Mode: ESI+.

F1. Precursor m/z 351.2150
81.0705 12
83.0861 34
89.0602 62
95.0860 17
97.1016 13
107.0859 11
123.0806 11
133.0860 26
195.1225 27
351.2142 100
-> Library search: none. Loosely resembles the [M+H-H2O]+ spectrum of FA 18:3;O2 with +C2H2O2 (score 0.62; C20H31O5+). Formula candidates: C20H31O5+ (81% of fragment height). By mass alone: 123.0806 C8H11O+, 107.0859 C8H11+, 97.1016 C7H13+, 95.0860 C7H11+, 89.0602 C4H9O2+, 83.0861 C6H11+, 81.0705 C6H9+. Possible markers: 89.0602 (polyethylene glycol unit). tR 4.1 min.

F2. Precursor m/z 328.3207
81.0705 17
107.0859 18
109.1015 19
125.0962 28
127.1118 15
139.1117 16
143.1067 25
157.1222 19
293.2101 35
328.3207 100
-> Tentative composition C20H42NO2+. tR 4.1 min.
Fragment ions: m/z 328.3207 precursor | m/z 157.1222 C9H17O2+ (C11H25N lost) | m/z 143.1067 C8H15O2+ (C12H27N lost) | m/z 139.1117 C9H15O+ (C11H27NO lost) | m/z 127.1118 C8H15O+ | m/z 125.0962 C8H13O+ | m/z 109.1015 C8H13+ | m/z 107.0859 C8H11+ | m/z 81.0705 C6H9+

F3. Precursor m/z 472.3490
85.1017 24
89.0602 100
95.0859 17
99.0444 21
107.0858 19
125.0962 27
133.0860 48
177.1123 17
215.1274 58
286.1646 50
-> Likely formula C22H46O9 ([M+NH4]+, ion C22H50NO9+). This scan alone may not settle the call. tR 4.1 min.
Fragment ions: m/z 215.1274 C11H19O4+ | m/z 177.1123 C8H17O4+ | m/z 125.0962 C8H13O+ | m/z 107.0858 C8H11+ | m/z 99.0444 C5H7O2+ | m/z 95.0859 C7H11+ | m/z 89.0602 C4H9O2+ | m/z 85.1017 C6H13+
Chance of each structure for C22H46O9 [M+NH4]+: 0.13 CCCCCCOCCOCCOCCOCCOCCOCCOCCOCCO | 0.06 CCC(C)CCOCCOCCOCCOCCOCCOCCOCCOCCO | 0.81 other

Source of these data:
Listed for the study as a whole: Homo sapiens, environmental samples
Mass spectrometer: Orbitrap (Q-Exactive)
Preparation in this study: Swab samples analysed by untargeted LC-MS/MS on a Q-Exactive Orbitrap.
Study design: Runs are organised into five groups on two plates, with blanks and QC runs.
Sample metadata: material: swab
Accession: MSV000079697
